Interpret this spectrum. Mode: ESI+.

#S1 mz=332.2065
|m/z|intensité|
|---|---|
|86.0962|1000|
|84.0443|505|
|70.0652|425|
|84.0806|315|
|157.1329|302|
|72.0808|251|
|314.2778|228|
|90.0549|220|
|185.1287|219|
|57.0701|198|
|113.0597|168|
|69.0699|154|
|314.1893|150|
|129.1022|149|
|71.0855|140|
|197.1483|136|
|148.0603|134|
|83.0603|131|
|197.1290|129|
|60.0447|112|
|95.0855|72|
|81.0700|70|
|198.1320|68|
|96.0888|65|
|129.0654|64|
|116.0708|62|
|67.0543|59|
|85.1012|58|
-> Best ion formula, uncertain: C16H30NO6+. A better scan would help confirm this. RT 71 s.
Peak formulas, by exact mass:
m/z 148.0603 C5H10NO4+
m/z 116.0708 C5H10NO2+
m/z 113.0597 C6H9O2+
m/z 95.0855 C7H11+
m/z 90.0549 C3H8NO2+
m/z 86.0962 C5H12N+
m/z 85.1012 C6H13+
m/z 84.0806 C5H10N+
m/z 84.0443 C4H6NO+
m/z 81.0700 C6H9+
m/z 72.0808 C4H10N+
m/z 71.0855 C5H11+
m/z 70.0652 C4H8N+
m/z 69.0699 C5H9+
m/z 67.0543 C5H7+
m/z 60.0447 C2H6NO+
m/z 57.0701 C4H9+

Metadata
MS platform: Q Exactive
Preparation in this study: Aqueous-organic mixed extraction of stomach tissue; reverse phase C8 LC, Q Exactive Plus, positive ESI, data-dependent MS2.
Sample metadata: run type: pooled QC; method: C8 reverse phase, positive ESI, Q Exactive Plus, ddMS2
Project: Mice GIMap Stomach Positive
Repository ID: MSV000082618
